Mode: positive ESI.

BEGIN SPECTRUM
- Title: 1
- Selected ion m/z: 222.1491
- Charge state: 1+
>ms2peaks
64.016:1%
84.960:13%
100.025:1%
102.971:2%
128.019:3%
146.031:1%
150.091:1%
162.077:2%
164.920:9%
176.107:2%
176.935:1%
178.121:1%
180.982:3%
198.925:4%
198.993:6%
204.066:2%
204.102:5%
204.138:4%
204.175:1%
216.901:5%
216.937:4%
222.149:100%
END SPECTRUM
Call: Best ion formula, uncertain: C13H20NO2+. This ion alone may not settle the call. Elutes at 56 s.

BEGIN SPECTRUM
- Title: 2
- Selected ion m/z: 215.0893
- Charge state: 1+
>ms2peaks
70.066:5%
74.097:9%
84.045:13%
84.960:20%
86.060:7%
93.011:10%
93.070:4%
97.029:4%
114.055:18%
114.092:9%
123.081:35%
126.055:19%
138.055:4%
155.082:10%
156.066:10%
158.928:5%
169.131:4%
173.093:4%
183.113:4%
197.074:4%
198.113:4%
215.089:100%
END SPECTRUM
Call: Small ions: 173.093 C7H13N2O3+, 156.066 C7H10NO3+, 155.082 C7H11N2O2+, 86.060 C4H8NO+, 84.045 C4H6NO+, 70.066 C4H8N+. Often a marker: 84.045 (glutamate or glutamine fragment); isomers are possible. Elutes at 58 s.

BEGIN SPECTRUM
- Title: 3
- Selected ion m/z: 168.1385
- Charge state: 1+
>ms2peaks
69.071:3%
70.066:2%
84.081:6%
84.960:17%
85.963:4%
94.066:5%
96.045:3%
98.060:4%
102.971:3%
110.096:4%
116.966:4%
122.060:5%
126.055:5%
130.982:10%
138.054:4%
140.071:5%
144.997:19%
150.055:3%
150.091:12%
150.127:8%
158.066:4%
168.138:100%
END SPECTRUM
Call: Ion formula C10H18NO+; adduct and structure open. This scan alone may not settle the call. Elutes at 56 s.

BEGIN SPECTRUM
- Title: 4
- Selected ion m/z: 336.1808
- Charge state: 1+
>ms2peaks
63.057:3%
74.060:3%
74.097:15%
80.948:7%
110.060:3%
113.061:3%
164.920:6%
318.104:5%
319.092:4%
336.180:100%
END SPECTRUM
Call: Ion formula C18H26NO5+; adduct and structure open. This scan alone may not settle the call. Elutes at 60 s.

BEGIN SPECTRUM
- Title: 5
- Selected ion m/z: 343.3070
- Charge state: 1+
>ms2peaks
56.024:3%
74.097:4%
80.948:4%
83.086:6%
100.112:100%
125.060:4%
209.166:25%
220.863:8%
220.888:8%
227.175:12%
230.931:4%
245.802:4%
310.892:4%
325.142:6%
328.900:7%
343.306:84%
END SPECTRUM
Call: Small ions: 100.112 C6H14N+, 83.086 C6H11+. Elutes at 57 s.

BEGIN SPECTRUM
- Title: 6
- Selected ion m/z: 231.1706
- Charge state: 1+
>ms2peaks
55.055:10% (C4H7+)
69.071:3%
83.086:22% (C6H11+)
86.061:11% (C4H8NO+)
87.045:5% (C4H7O2+)
100.040:41% (C4H6NO2+)
100.112:100% (C6H14N+)
101.060:15% (C5H9O2+)
114.092:5% (C6H12NO+)
115.039:37% (C5H7O3+)
117.139:8% (C6H17N2+)
118.087:9% (C5H12NO2+)
181.134:10% (C10H17N2O+ (loss of CH6O2))
182.118:21% (C10H16NO2+ (loss of CH7NO))
199.144:40% (C10H19N2O2+ (loss of CH4O))
213.160:6% (C11H21N2O2+ (loss of H2O))
214.144:16% (C11H20NO3+ (loss of NH3))
231.171:73% (C11H23N2O3+ (precursor))
END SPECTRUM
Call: Tentatively methyl 4-(6-aminohexylamino)-4-oxobutanoate, COC(=O)CCC(=O)NCCCCCCN (C11H22N2O3, [M+H]+). Likely class: Fatty Acyls. Elutes at 63 s.
Candidates for C11H22N2O3 [M+H]+, with the chance of each: methyl 4-(6-aminohexylamino)-4-oxobutanoate, COC(=O)CCC(=O)NCCCCCCN, p=0.57 | 5-(6-aminohexylamino)-5-oxopentanoic acid, NCCCCCCNC(=O)CCCC(=O)O, p=0.06 | something else, p=0.37

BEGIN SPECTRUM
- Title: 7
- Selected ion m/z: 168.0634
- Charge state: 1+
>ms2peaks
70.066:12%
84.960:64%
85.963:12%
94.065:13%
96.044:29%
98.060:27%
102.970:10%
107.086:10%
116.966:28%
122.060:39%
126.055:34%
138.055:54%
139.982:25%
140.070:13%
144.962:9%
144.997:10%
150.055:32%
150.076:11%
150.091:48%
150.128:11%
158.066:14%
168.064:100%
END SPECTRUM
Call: Neutral losses: CO to 140.070. Small ions: 126.055 C6H8NO2+, 98.060 C5H8NO+, 96.044 C5H6NO+, 70.066 C4H8N+. Often a marker: 70.066 (proline immonium); isomers are possible. Elutes at 61 s.

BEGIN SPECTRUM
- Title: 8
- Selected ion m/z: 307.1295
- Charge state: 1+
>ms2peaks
57.071:4% (C4H9+)
59.050:3% (C3H7O+)
70.066:3% (C4H8N+)
74.097:44% (C4H12N+)
80.948:7%
84.960:4%
157.086:5% (C8H13O3+)
164.921:41%
221.930:5%
245.129:5% (C14H17N2O2+ (loss of CH2O3))
261.090:3%
261.123:7% (C14H17N2O3+ (loss of CH2O2))
289.086:4%
289.118:19% (C15H17N2O4+ (loss of H2O))
289.154:6%
307.129:100% (C15H19N2O5+ (precursor))
END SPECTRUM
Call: Best ion formula, uncertain: C15H19N2O5+. Elutes at 61 s.

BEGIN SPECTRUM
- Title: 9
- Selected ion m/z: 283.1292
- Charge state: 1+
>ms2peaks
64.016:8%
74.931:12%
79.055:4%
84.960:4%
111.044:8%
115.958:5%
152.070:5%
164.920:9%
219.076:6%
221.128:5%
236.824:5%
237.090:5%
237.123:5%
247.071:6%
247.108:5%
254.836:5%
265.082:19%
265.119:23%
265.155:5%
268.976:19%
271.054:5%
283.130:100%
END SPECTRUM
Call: Best ion formula, uncertain: C13H19N2O5+. This scan alone may not settle the call. Elutes at 55 s.

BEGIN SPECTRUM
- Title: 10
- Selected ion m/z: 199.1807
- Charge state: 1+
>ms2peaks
55.055:5% (C4H7+)
58.066:3%
69.070:6% (C5H9+)
72.045:7% (C3H6NO+)
74.097:100% (C4H12N+)
83.086:10% (C6H11+)
84.960:14%
86.061:3%
100.040:7%
100.076:31% (C5H10NO+ (loss of C6H13N))
111.081:3%
114.092:36% (C6H12NO+ (loss of C5H11N))
131.118:3%
136.076:4%
153.102:4%
154.086:3%
157.097:8%
181.097:7%
182.081:3%
194.043:7%
194.924:3%
199.180:67% (C11H23N2O+ (precursor))
END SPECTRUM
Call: Ion C11H23N2O+, likely [M+H]+ of C11H22N2O; structure open. Likely class: Organic carbonic acids and derivatives. Elutes at 62 s.
Candidates for C11H22N2O [M+H]+, with the chance of each: 3-cyclohexyl-1,1-diethylurea, CCN(CC)C(=O)NC1CCCCC1, p=0.20 | something else, p=0.80

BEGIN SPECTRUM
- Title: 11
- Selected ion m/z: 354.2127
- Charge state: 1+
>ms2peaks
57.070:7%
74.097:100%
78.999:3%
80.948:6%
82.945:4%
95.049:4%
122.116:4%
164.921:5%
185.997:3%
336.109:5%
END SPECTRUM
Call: Candidate ion formulas, none certain: C15H32NO8+ (51% of fragment height). Small ions: 74.097 C4H12N+, 57.070 C4H9+. Elutes at 60 s.

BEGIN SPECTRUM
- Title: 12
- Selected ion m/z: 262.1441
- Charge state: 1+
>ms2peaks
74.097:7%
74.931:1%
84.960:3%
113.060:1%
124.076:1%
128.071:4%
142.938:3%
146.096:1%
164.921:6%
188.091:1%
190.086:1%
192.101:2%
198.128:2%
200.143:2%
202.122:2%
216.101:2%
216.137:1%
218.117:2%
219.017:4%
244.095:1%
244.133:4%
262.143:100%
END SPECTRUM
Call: Ion formula C15H20NO3+; adduct and structure open. This scan alone may not settle the call. Elutes at 60 s.

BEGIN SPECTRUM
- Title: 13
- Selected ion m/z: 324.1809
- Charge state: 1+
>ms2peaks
70.066:3% (C4H8N+)
74.097:16% (C4H12N+)
111.044:3% (C6H7O2+)
116.070:3% (C5H10NO2+)
150.091:2% (C9H12NO+)
237.048:2%
261.089:3%
278.105:3%
306.096:4%
306.171:6% (C17H24NO4+ (loss of H2O))
324.180:100% (C17H26NO5+ (precursor))
END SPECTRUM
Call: Best ion formula, uncertain: C17H26NO5+. This ion alone may not settle the call. Elutes at 61 s.

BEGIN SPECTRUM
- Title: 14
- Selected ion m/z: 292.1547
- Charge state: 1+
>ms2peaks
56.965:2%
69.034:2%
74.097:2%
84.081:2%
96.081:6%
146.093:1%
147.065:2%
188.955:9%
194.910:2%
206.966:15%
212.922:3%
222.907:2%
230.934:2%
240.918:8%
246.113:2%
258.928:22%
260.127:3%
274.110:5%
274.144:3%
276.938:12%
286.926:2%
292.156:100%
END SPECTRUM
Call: Ion formula C16H22NO4+; adduct and structure open. This scan alone may not settle the call. Elutes at 59 s.

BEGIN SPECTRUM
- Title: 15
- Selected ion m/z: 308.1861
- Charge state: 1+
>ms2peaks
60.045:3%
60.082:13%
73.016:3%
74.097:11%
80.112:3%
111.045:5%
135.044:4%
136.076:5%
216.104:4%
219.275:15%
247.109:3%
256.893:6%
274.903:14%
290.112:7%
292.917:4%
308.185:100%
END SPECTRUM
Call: Best ion formula, uncertain: C17H26NO4+. This scan alone may not settle the call. Elutes at 60 s.

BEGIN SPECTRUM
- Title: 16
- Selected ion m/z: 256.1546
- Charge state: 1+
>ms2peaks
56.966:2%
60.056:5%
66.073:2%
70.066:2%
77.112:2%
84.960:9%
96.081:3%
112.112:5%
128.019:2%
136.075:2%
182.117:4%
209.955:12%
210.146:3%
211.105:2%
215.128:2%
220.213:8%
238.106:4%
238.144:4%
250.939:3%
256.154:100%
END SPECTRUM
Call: Best ion formula, uncertain: C13H22NO4+. This scan alone may not settle the call. Elutes at 55 s.

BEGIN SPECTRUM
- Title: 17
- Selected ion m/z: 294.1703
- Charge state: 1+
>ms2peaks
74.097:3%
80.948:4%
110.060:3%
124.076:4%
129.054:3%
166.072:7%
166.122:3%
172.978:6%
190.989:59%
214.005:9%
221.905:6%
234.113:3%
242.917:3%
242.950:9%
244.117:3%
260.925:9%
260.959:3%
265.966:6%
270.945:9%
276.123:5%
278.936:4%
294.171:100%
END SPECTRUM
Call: Small ions: 124.076 C7H10NO+, 74.097 C4H12N+. Elutes at 57 s.

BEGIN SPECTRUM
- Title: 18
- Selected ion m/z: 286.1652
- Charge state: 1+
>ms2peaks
64.016:6%
74.097:15% (C4H12N+)
84.960:9%
95.049:6% (C6H7O+)
128.071:6% (C6H10NO2+)
166.098:14%
197.109:7%
212.128:19% (C11H18NO3+ (loss of C3H6O2))
226.108:6% (C11H16NO4+ (loss of C3H8O))
226.116:5%
226.144:100% (C12H20NO3+ (loss of C2H4O2))
240.123:9% (C12H18NO4+ (loss of C2H6O))
242.134:8%
268.154:7%
269.094:7%
286.165:85% (C14H24NO5+ (precursor))
END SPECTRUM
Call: Best ion formula, uncertain: C14H24NO5+. Elutes at 63 s.
Candidates for C14H23NO5 [M+H]+, with the chance of each: CCOC(=O)C1CC2CC(O)CCC2CN1C(=O)OC, p=0.31 | CC(C)C(NC(=O)CC1(CC(=O)O)CCCC1)C(=O)O, p=0.04 | something else, p=0.65

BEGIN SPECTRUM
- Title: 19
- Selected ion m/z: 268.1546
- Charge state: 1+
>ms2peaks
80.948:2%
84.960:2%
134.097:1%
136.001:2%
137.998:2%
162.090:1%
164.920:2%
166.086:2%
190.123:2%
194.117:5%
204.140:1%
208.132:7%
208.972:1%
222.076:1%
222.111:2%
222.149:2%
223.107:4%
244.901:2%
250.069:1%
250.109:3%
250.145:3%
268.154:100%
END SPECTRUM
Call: Ion formula C14H22NO4+; adduct and structure open. This scan alone may not settle the call. Elutes at 57 s.

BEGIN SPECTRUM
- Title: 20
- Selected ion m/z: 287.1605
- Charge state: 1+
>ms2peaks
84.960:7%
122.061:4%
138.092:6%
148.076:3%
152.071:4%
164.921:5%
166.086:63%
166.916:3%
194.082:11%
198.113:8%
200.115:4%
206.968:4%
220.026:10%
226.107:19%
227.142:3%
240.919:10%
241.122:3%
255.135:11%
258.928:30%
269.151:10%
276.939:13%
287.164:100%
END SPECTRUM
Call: Neutral losses: H2O to 269.151, CH4O to 255.135. Small ions: 152.071 C8H10NO2+, 138.092 C8H12NO+, 122.061 C7H8NO+. Elutes at 59 s.

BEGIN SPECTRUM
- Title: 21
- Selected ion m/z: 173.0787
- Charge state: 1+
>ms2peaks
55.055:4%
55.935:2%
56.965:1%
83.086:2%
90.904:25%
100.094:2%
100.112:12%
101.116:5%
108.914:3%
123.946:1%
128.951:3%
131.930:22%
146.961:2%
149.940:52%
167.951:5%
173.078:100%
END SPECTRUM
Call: Best ion formula, uncertain: C6H14NaO4+. Some main peaks are unassigned, so the spectrum may be mixed. Elutes at 56 s.

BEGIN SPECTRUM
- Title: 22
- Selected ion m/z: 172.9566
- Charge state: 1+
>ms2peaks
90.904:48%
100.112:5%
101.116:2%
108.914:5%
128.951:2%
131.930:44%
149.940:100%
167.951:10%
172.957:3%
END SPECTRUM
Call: Likely inorganic or metal-containing ion. Elutes at 59 s.

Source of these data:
Source given for the study: environmental samples
Mass spectrometer: Q Exactive
Sample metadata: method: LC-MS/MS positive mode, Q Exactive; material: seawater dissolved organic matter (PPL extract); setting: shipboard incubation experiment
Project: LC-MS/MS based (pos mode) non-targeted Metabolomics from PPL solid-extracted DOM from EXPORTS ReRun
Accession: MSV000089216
